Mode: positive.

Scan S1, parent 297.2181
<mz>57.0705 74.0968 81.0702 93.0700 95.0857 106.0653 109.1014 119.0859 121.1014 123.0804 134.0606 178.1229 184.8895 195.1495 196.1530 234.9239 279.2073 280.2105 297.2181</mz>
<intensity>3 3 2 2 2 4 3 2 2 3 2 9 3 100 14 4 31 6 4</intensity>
<label>"" "" "" "" "" "" "" "" "" "" "" "C11H16NO+ loss of C5H13NO2" "" "C11H19N2O+ loss of C5H10O2" "" "" "C16H27N2O2+ loss of H2O" "" "precursor"</label>
Annotation?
Ion formula C16H29N2O3+; adduct and structure open. A better scan would help confirm this. Confidence 0.95. tR 3.8 min.

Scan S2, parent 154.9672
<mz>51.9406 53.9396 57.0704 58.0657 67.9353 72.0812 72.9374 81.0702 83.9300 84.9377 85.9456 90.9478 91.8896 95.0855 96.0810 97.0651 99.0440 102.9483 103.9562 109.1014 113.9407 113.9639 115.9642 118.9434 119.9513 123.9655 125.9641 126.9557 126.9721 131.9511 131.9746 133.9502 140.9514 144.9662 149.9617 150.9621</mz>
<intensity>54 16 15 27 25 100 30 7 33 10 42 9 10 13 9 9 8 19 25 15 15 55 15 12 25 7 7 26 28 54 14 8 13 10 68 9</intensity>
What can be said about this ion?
Likely inorganic or metal-containing ion. Confidence 0.80. tR 3.8 min.

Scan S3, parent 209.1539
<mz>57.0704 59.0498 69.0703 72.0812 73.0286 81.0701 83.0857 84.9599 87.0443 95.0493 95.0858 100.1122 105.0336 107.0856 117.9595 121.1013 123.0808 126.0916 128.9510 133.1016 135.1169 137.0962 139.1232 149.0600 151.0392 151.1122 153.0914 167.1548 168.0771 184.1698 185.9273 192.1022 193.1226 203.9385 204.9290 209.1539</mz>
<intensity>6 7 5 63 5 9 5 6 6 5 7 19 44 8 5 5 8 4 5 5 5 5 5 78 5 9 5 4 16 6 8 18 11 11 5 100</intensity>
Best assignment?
Ion formula C13H21O2+; adduct and structure open. A better scan would help confirm this. Some main peaks are unassigned, so the spectrum may be mixed. tR 3.8 min.

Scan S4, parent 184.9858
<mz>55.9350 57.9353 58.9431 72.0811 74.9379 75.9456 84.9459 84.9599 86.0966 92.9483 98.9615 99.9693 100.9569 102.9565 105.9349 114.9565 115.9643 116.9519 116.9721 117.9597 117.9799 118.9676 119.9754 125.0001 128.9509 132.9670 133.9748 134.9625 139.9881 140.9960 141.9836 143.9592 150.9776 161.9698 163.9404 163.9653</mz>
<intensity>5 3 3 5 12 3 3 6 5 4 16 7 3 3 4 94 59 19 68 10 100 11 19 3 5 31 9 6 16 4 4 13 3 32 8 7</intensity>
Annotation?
Likely inorganic or metal-containing ion. Confidence 0.80. tR 3.8 min.

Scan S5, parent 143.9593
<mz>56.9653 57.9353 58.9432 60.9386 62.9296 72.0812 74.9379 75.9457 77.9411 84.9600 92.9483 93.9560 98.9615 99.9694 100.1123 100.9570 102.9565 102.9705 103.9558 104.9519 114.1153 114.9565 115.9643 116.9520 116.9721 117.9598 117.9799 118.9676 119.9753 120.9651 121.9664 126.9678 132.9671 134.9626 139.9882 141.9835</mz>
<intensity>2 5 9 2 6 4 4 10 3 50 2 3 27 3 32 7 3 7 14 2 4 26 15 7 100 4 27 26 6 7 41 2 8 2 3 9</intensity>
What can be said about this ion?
Likely inorganic or metal-containing ion. Confidence 0.80. tR 3.8 min.

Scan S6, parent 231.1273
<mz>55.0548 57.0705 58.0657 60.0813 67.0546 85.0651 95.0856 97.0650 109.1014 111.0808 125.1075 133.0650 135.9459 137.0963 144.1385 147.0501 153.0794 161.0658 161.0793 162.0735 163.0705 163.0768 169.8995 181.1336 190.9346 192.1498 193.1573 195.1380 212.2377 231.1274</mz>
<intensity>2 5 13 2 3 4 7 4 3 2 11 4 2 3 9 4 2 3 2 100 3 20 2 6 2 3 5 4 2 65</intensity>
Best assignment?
By mass alone: 144.1385 C8H18NO+, 125.1075 C7H13N2+, 95.0856 C7H11+, 58.0657 C3H8N+. Formula: undetermined. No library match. tR 3.8 min.

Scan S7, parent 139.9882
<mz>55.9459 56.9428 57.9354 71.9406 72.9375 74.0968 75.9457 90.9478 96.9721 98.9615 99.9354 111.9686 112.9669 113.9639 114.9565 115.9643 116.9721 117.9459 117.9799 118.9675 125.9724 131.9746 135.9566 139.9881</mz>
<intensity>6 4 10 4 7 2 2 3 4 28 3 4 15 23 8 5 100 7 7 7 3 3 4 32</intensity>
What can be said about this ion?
Likely inorganic or metal-containing ion. Confidence 0.80. tR 3.8 min.

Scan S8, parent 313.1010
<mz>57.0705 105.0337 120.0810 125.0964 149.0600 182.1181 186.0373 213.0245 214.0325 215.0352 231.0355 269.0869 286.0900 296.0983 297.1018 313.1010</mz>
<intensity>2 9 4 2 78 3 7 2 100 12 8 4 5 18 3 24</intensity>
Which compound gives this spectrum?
Candidate ion formulas, none certain: C17H17N2O2S+ (80% of fragment height). If right, neutral C17H16N2O2S, [M+H]+. Assuming C17H17N2O2S+: fragments: 286.0900 C16H16NO2S+, 214.0325 C12H8NOS+, 186.0373 C11H8NS+, 149.0600 C9H9O2+, 105.0337 C7H5O+. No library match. tR 3.9 min.

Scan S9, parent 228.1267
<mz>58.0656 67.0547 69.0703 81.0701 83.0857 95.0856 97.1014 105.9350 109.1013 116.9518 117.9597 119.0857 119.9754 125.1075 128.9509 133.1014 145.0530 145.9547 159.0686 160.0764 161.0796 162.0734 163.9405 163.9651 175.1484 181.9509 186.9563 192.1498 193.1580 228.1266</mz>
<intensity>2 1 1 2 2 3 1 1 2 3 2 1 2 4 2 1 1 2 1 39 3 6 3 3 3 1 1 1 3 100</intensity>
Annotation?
By mass alone: 125.1075 C7H13N2+, 109.1013 C8H13+, 95.0856 C7H11+, 81.0701 C6H9+. Formula: undetermined. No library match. tR 3.9 min.

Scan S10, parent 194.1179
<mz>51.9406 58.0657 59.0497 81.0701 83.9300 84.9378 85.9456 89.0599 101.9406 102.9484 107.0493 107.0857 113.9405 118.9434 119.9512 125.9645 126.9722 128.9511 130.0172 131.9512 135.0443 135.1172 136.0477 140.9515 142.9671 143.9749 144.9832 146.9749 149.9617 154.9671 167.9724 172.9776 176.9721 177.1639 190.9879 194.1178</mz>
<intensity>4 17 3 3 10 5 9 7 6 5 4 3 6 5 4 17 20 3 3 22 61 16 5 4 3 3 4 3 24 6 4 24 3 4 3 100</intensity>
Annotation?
Ion formula C11H16NO2+; adduct and structure open. A better scan would help confirm this. tR 3.9 min.

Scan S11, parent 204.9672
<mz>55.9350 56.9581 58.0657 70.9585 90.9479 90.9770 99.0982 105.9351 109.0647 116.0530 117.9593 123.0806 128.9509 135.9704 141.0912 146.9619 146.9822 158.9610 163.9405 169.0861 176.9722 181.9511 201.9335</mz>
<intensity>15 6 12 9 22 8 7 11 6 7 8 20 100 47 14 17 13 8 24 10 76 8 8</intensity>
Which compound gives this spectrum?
Likely inorganic or metal-containing ion. Confidence 0.80. tR 3.9 min.

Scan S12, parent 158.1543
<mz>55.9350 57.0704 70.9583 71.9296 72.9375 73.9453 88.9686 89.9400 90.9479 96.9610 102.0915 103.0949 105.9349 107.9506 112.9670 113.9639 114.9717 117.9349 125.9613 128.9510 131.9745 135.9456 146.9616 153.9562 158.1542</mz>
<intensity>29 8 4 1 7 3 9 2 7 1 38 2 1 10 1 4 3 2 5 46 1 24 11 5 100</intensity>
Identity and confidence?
Ion C9H20NO+, likely [M+H]+ of C9H19NO; structure open. tR 3.9 min.

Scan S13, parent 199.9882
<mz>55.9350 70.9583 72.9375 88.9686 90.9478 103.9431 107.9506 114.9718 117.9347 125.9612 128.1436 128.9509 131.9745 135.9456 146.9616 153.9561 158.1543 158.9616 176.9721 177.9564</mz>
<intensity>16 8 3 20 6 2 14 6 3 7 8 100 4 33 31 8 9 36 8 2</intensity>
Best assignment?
Likely inorganic or metal-containing ion. Confidence 0.80. tR 3.9 min.

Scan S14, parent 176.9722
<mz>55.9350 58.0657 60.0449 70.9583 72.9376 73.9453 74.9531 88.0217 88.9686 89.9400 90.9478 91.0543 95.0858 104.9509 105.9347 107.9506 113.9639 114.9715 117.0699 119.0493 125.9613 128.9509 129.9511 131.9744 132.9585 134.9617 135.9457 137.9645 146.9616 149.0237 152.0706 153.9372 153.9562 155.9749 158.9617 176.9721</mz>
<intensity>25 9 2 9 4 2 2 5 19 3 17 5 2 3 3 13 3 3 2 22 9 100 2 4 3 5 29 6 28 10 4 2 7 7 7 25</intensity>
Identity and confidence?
Likely inorganic or metal-containing ion. Confidence 0.80. tR 3.9 min.

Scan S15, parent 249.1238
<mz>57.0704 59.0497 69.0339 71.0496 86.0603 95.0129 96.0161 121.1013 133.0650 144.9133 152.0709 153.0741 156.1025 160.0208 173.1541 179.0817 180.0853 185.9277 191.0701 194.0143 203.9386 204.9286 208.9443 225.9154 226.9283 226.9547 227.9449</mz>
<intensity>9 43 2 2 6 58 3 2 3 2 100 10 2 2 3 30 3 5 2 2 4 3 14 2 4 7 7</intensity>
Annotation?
Candidate ion formulas, none certain: C13H17N2O3+ (59% of fragment height). If right, neutral C13H16N2O3, [M+H]+. Assuming C13H17N2O3+: fragment formulas: 179.0817 C9H11N2O2+, 152.0709 C8H10NO2+, 95.0129 C5H3O2+, 86.0603 C4H8NO+, 59.0497 C3H7O+, 57.0704 C4H9+. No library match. tR 3.9 min.

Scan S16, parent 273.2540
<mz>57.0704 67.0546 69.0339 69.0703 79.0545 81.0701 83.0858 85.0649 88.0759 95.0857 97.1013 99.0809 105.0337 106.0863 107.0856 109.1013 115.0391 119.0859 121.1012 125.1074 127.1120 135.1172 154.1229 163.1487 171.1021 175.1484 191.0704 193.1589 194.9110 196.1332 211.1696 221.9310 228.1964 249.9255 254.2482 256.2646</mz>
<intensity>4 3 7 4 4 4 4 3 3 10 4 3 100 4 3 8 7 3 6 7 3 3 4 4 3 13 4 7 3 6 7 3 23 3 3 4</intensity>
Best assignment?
Neutral losses: C2H7N to 228.1964. By mass alone: 109.1013 C8H13+, 95.0857 C7H11+, 69.0339 C4H5O+. Candidate ion formulas, none certain: C15H33N2O2+ (69% of fragment height). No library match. tR 3.9 min.

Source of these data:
Organism or sample type: Mus musculus
Acquired on: Q Exactive
Method: C18 positive mode DDA Q Exactive
Title: Maternal Infant Mouse Antibiotics
Repository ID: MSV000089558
